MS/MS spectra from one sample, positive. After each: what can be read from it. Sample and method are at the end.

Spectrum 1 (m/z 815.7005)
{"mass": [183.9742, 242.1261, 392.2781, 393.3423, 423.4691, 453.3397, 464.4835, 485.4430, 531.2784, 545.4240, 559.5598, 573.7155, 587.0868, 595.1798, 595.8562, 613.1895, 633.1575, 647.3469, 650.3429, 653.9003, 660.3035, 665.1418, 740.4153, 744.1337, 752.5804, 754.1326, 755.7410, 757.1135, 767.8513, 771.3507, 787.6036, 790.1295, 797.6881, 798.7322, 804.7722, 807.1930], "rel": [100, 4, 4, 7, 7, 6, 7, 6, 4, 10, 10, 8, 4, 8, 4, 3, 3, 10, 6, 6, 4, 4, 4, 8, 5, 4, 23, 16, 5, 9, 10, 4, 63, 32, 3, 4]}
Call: Ion formula probably C47H96N2O6P+. RT = 4955 s

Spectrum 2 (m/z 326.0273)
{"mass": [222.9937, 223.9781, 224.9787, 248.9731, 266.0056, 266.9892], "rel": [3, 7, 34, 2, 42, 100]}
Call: Likely inorganic or metal-containing ion. A better scan would help confirm this. RT = 4950 s

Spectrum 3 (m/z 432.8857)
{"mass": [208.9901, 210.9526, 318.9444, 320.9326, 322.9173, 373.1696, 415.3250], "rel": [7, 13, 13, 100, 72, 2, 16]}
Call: Likely inorganic or metal-containing ion. A better scan would help confirm this. RT = 4954 s

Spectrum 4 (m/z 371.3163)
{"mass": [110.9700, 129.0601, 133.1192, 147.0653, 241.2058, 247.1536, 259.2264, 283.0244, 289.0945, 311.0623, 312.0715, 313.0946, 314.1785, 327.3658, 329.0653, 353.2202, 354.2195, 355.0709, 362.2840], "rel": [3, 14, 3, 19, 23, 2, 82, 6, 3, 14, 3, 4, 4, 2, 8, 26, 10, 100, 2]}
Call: Ion formula C22H43O4+; adduct and structure open. A better scan would help confirm this. Much of the strong signal is not assigned to this ion. RT = 4972 s

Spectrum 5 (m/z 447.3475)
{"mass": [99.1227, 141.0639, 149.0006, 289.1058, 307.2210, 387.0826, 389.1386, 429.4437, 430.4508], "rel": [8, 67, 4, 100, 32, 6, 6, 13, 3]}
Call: Ion formula probably C28H47O4+. A better scan would help confirm this. Much of the strong signal is not assigned to this ion. RT = 4957 s

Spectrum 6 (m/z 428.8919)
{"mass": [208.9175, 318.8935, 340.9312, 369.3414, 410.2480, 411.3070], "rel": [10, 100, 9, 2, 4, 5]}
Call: Ion formula C9H16Cl6O4P+; adduct and structure open. A better scan would help confirm this. RT = 4961 s

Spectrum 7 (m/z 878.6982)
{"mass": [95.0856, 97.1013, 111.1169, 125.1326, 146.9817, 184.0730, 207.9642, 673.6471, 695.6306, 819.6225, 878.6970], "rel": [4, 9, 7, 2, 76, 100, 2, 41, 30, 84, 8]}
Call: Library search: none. No confident formula. Neutral losses: C3H9N to 819.6225. Low-mass fragments fit 111.1169 C8H15+, 97.1013 C7H13+. RT = 4959 s

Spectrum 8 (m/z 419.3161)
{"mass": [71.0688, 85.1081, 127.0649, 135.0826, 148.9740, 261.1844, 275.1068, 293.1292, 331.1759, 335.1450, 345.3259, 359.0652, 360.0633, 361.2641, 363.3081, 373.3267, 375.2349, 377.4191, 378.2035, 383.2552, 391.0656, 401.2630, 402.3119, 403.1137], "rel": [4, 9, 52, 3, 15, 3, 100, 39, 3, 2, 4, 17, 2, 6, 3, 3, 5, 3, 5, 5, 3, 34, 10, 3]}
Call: Ion formula probably C26H43O4+. A better scan would help confirm this. Much of the strong signal is not assigned to this ion. RT = 4953 s

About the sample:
Species: Homo sapiens
Instrument: LTQ Orbitrap Velos
Time: 36 h
Material: cultured lung cells, lipid extract
Strain: Calu-3
Treatment: mock infection
Method: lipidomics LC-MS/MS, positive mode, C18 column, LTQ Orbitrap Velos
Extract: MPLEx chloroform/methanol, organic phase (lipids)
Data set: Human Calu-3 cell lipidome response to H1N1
